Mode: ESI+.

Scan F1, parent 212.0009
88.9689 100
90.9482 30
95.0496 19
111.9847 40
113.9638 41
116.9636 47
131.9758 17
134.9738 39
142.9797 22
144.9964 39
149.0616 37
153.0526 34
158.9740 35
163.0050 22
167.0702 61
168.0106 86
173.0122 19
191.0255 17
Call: Reads as iron adduct ion (FeC7H10NO3+). (p = 0.93). Elutes at 34 s.

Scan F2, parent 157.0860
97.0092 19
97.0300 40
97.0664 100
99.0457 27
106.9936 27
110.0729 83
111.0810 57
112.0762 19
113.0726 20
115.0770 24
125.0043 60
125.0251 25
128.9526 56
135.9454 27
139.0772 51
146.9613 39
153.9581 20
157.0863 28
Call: Composition C8H13O3+; not identified further. A better scan would help confirm this. Some main peaks are unassigned, so the spectrum may be mixed. Elutes at 33 s.

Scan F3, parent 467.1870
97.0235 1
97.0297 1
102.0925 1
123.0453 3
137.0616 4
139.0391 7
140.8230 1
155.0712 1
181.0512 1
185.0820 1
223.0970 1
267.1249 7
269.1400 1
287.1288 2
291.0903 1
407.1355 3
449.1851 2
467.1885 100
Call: Best ion formula, uncertain: C21H32NaO10+. Another ion of the same compound would help confirm this. Elutes at 99 s.

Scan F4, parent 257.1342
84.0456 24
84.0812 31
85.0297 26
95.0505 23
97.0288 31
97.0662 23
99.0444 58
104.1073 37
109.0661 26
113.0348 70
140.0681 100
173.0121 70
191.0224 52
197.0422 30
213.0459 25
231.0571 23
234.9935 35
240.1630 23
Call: Small ions: 97.0288 C5H5O2+, 84.0812 C5H10N+. No confident formula. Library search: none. Elutes at 33 s.

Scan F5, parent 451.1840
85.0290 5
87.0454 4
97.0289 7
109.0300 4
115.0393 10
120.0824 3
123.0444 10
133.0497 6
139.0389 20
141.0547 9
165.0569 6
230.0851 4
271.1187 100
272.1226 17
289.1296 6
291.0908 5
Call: Small ions: 141.0547 C7H9O3+, 139.0389 C7H7O3+, 133.0497 C5H9O4+, 123.0444 C7H7O2+, 115.0393 C5H7O3+, 97.0289 C5H5O2+, 85.0290 C4H5O2+. No confident formula. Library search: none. Elutes at 38 s.

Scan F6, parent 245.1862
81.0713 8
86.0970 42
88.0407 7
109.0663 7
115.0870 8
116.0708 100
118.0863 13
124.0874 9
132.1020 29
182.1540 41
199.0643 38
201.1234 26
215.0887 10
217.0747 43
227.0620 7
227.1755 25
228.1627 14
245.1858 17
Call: Ion C12H25N2O3+, likely [M+H]+ of C12H24N2O3; structure open. (p = 0.79). Elutes at 49 s.
Assigned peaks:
  86.0970: C5H12N+ loss of C7H13NO3
  115.0870: C5H11N2O+ loss of C7H14O2
  116.0708: C5H10NO2+ loss of C7H15NO
  118.0863: C5H12NO2+ loss of C7H13NO
  132.1020: C6H14NO2+ loss of C6H11NO
  182.1540: C11H20NO+ loss of CH5NO2
  201.1234: C9H17N2O3+ loss of C3H8
  227.1755: C12H23N2O2+ loss of H2O
  245.1858: precursor

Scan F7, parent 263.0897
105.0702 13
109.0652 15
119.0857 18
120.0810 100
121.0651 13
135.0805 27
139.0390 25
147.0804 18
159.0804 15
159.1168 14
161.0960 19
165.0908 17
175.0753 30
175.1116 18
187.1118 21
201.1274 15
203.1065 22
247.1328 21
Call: Small ions: 159.1168 C12H15+, 139.0390 C7H7O3+, 135.0805 C9H11O+, 121.0651 C8H9O+, 120.0810 C8H10N+, 119.0857 C9H11+, 109.0652 C7H9O+, 105.0702 C8H9+. No confident formula. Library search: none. Elutes at 93 s.

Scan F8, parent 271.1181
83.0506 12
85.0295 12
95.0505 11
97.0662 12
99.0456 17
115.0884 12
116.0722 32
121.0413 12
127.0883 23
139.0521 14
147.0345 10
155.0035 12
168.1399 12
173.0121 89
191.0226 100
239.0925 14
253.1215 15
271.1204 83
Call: Mass differences fit CH4O to 239.0925. No confident formula. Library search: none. Elutes at 33 s.

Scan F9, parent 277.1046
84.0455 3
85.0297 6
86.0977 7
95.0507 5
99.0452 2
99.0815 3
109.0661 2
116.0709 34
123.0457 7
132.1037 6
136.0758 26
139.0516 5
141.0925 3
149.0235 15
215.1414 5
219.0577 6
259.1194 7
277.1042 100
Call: Small ions: 136.0758 C8H10NO+, 116.0709 C5H10NO2+. No confident formula. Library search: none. Elutes at 43 s.

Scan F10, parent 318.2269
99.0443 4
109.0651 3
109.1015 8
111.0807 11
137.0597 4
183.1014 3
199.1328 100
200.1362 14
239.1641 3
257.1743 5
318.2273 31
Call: Candidate ion formulas, none certain: C16H32NO5+ (score 0.63, explains 82%). If C16H32NO5+: assigned ions: 257.1743 C14H25O4+, 199.1328 C11H19O3+, 137.0597 C8H9O2+, 111.0807 C7H11O+, 109.1015 C8H13+. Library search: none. Elutes at 135 s.

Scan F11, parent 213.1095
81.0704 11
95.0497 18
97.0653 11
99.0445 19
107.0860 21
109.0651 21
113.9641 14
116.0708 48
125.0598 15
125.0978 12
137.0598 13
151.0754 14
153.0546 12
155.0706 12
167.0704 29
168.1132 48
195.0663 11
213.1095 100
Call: Small ions: 168.1132 C8H14N3O+, 155.0706 C8H11O3+, 153.0546 C8H9O3+. No confident formula. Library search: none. Elutes at 38 s.

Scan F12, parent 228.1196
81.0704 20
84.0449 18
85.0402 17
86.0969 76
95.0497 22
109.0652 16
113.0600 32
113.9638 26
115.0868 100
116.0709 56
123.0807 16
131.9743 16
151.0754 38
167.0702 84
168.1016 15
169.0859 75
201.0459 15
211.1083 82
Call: Small ions: 116.0709 C5H10NO2+, 86.0969 C5H12N+. No confident formula. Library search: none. Elutes at 36 s.

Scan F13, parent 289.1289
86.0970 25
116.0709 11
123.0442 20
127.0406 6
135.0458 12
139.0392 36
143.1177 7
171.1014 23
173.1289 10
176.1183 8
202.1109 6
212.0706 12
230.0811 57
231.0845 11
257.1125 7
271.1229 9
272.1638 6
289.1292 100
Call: Ion C14H17N4O3+, likely [M+H]+ of C14H16N4O3; structure open. (p = 0.73). Elutes at 38 s.
Assigned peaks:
  86.0970: C5H12N+
  116.0709: C5H10NO2+ loss of C9H7N3O
  123.0442: C7H7O2+ loss of C7H10N4O
  139.0392: C7H7O3+ loss of C7H10N4
  176.1183: C10H14N3+ loss of C4H3NO3
  202.1109: C12H14N2O+•
  212.0706: C13H10NO2+ loss of CH7N3O
  230.0811: C13H12NO3+ loss of CH5N3
  289.1292: precursor

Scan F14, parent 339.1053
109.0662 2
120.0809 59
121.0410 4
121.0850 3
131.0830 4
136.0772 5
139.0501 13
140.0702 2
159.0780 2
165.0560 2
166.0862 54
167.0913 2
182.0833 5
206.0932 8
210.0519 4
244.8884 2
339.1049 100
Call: Small ions: 139.0501 C6H7N2O2+, 120.0809 C8H10N+. No confident formula. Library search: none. Elutes at 36 s.

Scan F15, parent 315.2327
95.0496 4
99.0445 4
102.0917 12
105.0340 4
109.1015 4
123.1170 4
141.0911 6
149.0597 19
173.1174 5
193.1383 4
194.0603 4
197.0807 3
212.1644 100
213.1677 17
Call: Small ions: 141.0911 C8H13O2+, 102.0917 C5H12NO+. No confident formula. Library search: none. Elutes at 120 s.

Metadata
Source: Homo sapiens
Acquired on: Q Exactive
Material: skin swab
Data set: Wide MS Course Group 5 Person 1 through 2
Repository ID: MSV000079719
